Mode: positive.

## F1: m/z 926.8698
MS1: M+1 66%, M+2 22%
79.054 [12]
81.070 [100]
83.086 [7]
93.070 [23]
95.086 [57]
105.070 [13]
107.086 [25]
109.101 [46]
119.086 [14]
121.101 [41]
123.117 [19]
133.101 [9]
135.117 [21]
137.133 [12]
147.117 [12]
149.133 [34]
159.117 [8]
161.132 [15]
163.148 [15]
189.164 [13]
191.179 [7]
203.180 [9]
By mass alone: 163.148 C12H19+, 161.132 C12H17+, 159.117 C12H15+, 149.133 C11H17+, 147.117 C11H15+, 137.133 C10H17+, 135.117 C10H15+, 133.101 C10H13+, 123.117 C9H15+, 121.101 C9H13+, 119.086 C9H11+, 109.101 C8H13+, 107.086 C8H11+, 105.070 C8H9+, 95.086 C7H11+, 93.070 C7H9+, 83.086 C6H11+, 81.070 C6H9+, 79.054 C6H7+. Formula: undetermined. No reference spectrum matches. RT 704 s. CE 30.

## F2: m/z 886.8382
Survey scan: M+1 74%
79.054 [12] "C6H7+"
81.070 [100] "C6H9+"
83.086 [11] "C6H11+"
93.070 [28] "C7H9+"
95.086 [74] "C7H11+"
105.070 [15] "C8H9+"
107.086 [41] "C8H11+"
109.101 [51] "C8H13+"
119.086 [19] "C9H11+"
121.101 [45] "C9H13+"
123.117 [31] "C9H15+"
133.101 [14] "C10H13+"
135.117 [27] "C10H15+"
137.132 [15] "C10H17+"
147.117 [19] "C11H15+"
149.133 [31] "C11H17+"
159.117 [10] "C12H15+"
161.133 [17] "C12H17+"
163.148 [19] "C12H19+"
175.148 [14] "C13H19+"
189.164 [9] "C14H21+"
203.179 [10] "C15H23+"
Tentative composition C61H108NO2+. RT 705 s. CE 30.

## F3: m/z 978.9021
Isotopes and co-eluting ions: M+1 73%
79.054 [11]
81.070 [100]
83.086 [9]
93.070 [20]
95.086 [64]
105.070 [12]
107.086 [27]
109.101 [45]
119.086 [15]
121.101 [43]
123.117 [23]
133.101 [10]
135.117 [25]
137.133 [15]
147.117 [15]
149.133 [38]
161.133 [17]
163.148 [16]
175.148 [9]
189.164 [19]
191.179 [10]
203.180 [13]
By mass alone: 163.148 C12H19+, 161.133 C12H17+, 149.133 C11H17+, 147.117 C11H15+, 137.133 C10H17+, 135.117 C10H15+, 133.101 C10H13+, 123.117 C9H15+, 121.101 C9H13+, 119.086 C9H11+, 109.101 C8H13+, 107.086 C8H11+, 105.070 C8H9+, 95.086 C7H11+, 93.070 C7H9+, 83.086 C6H11+, 81.070 C6H9+, 79.054 C6H7+. Formula: undetermined. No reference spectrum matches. RT 707 s. CE 30.

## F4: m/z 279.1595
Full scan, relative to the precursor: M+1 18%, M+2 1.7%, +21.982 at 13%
149.023 [100] "C8H5O3+"
205.086 [2]
[M+H]+ of C16H22O4; a weak lead is Dibutyl phthalate, CCCCOC(=O)c1ccccc1C(=O)OCCCC or something close to it. RT 707 s. CE 30.
Structure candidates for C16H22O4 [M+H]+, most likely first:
Dibutyl phthalate, CCCCOC(=O)c1ccccc1C(=O)OCCCC: 0.47
Diisobutyl phthalate, CC(C)COC(=O)c1ccccc1C(=O)OCC(C)C: 0.04
Octyl hydrogen phthalate, CCCCCCCCOC(=O)c1ccccc1C(=O)O: 0.04
none of these: 0.45

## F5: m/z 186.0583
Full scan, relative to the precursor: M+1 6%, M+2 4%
93.057 [1] "C6H7N+•"
106.065 [6] "C7H8N+ (CH4O2S lost)"
168.048 [2] "C8H10NOS+ (H2O lost)"
186.058 [100] "C8H12NO2S+ precursor"
Tentative composition C8H12NO2S+. The call may need more than this one scan. RT 707 s. CE 30.

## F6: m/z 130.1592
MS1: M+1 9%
74.097 [11] "C4H12N+ (C4H8 lost)"
88.112 [56] "C5H14N+ (C3H6 lost)"
130.159 [100] "C8H20N+ precursor"
Composition C8H20N+; not identified further. Likely class: Organonitrogen compounds. RT 709 s. CE 30.

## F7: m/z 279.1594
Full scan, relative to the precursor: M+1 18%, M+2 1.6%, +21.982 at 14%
149.023 [100] "C8H5O3+"
205.086 [2]
[M+H]+ of C16H22O4; a weak lead is Dibutyl phthalate, CCCCOC(=O)c1ccccc1C(=O)OCCCC or something close to it. RT 710 s. CE 30.
Structure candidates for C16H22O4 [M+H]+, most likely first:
Dibutyl phthalate, CCCCOC(=O)c1ccccc1C(=O)OCCCC: 0.48
Diisobutyl phthalate, CC(C)COC(=O)c1ccccc1C(=O)OCC(C)C: 0.07
Octyl hydrogen phthalate, CCCCCCCCOC(=O)c1ccccc1C(=O)O: 0.06
Butyl isobutyl phthalate, CCCCOC(=O)c1ccccc1C(=O)OCC(C)C: 0.03
none of these: 0.36

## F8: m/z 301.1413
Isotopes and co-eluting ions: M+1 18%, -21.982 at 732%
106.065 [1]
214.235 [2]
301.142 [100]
Composition C16H22NaO4+; not identified further. Another ion of the same compound would help confirm this. RT 710 s. CE 30.

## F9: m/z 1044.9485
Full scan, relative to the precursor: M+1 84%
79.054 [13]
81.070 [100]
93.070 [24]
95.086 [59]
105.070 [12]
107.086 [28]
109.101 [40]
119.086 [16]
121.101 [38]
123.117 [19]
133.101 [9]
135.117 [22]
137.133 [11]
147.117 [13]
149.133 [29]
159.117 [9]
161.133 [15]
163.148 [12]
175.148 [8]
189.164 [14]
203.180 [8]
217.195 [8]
By mass alone: 163.148 C12H19+, 161.133 C12H17+, 159.117 C12H15+, 149.133 C11H17+, 147.117 C11H15+, 137.133 C10H17+, 135.117 C10H15+, 133.101 C10H13+, 123.117 C9H15+, 121.101 C9H13+, 119.086 C9H11+, 109.101 C8H13+, 107.086 C8H11+, 105.070 C8H9+, 95.086 C7H11+, 93.070 C7H9+, 81.070 C6H9+, 79.054 C6H7+. Formula: undetermined. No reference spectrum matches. RT 713 s. CE 30.

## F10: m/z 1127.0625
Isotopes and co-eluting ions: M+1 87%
79.054 [17] "C6H7+"
81.070 [100] "C6H9+"
83.086 [11] "C6H11+"
93.070 [30] "C7H9+"
95.086 [81] "C7H11+"
97.101 [11] "C7H13+"
105.070 [12] "C8H9+"
107.086 [33] "C8H11+"
109.101 [54] "C8H13+"
119.086 [18] "C9H11+"
121.101 [44] "C9H13+"
123.117 [34] "C9H15+"
133.101 [11] "C10H13+"
135.117 [27] "C10H15+"
137.133 [18] "C10H17+"
147.117 [16] "C11H15+"
149.133 [34] "C11H17+"
161.132 [16] "C12H17+"
163.148 [16] "C12H19+"
175.148 [8] "C13H19+"
177.164 [11] "C13H21+"
189.164 [7] "C14H21+"
Tentative composition C80H136NO+. RT 716 s. CE 30.
Structure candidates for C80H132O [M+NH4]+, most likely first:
Dolichol-16, CC(C)=CCCC(C)=CCCC(C)=CCCC(C)=CCCC(C)=CCCC(C)=CCCC(C)=CCCC(C)=CCCC(C)=CCCC(C)=CCCC(C)=CCCC(C)=CCCC(C)=CCCC(C)=CCCC(C)=CCCC(C)CCO: 0.29
none of these: 0.71

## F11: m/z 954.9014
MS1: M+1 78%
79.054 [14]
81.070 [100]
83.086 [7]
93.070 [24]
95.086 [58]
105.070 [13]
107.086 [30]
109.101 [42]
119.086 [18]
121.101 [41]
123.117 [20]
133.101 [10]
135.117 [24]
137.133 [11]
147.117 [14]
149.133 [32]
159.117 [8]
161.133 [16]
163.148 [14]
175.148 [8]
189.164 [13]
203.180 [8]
By mass alone: 163.148 C12H19+, 161.133 C12H17+, 159.117 C12H15+, 149.133 C11H17+, 147.117 C11H15+, 137.133 C10H17+, 135.117 C10H15+, 133.101 C10H13+, 123.117 C9H15+, 121.101 C9H13+, 119.086 C9H11+, 109.101 C8H13+, 107.086 C8H11+, 105.070 C8H9+, 95.086 C7H11+, 93.070 C7H9+, 83.086 C6H11+, 81.070 C6H9+, 79.054 C6H7+. Formula: undetermined. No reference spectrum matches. RT 717 s. CE 30.

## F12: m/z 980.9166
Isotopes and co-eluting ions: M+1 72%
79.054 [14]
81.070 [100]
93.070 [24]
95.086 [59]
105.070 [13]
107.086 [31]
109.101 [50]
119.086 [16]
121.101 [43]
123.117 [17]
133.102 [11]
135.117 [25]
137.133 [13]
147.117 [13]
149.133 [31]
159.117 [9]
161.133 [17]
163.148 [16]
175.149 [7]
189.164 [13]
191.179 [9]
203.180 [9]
By mass alone: 163.148 C12H19+, 161.133 C12H17+, 159.117 C12H15+, 149.133 C11H17+, 147.117 C11H15+, 137.133 C10H17+, 135.117 C10H15+, 133.102 C10H13+, 123.117 C9H15+, 121.101 C9H13+, 119.086 C9H11+, 109.101 C8H13+, 107.086 C8H11+, 105.070 C8H9+, 95.086 C7H11+, 93.070 C7H9+, 81.070 C6H9+, 79.054 C6H7+. Formula: undetermined. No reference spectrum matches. RT 717 s. CE 30.

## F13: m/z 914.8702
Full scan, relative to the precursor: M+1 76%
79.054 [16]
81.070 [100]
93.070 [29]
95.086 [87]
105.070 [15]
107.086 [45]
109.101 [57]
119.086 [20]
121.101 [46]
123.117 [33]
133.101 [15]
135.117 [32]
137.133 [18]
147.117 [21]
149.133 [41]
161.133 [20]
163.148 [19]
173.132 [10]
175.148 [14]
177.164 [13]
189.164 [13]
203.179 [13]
By mass alone: 173.132 C13H17+, 163.148 C12H19+, 161.133 C12H17+, 149.133 C11H17+, 147.117 C11H15+, 137.133 C10H17+, 135.117 C10H15+, 133.101 C10H13+, 123.117 C9H15+, 121.101 C9H13+, 119.086 C9H11+, 109.101 C8H13+, 107.086 C8H11+, 105.070 C8H9+, 95.086 C7H11+, 93.070 C7H9+, 81.070 C6H9+, 79.054 C6H7+. Formula: undetermined. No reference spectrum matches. RT 717 s. CE 30.

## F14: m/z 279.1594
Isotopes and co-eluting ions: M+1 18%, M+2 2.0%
149.023 [100] "C8H5O3+"
205.086 [2]
[M+H]+ of C16H22O4; a weak lead is Dibutyl phthalate, CCCCOC(=O)c1ccccc1C(=O)OCCCC or something close to it. RT 718 s. CE 30.
Structure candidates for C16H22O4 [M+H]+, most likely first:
Dibutyl phthalate, CCCCOC(=O)c1ccccc1C(=O)OCCCC: 0.47
Diisobutyl phthalate, CC(C)COC(=O)c1ccccc1C(=O)OCC(C)C: 0.06
Octyl hydrogen phthalate, CCCCCCCCOC(=O)c1ccccc1C(=O)O: 0.05
none of these: 0.42

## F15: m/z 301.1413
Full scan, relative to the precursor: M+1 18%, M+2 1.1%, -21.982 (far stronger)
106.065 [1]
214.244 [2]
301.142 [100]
Composition C16H22NaO4+; not identified further. Another ion of the same compound would help confirm this. RT 718 s. CE 30.

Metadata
Sample origin: Arabidopsis thaliana
Acquired on: Thermo Q Exactive HF hybrid Orbitrap
Sample: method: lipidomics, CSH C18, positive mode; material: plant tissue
Study: Arabidopsis Nit1 knockout metabolomics
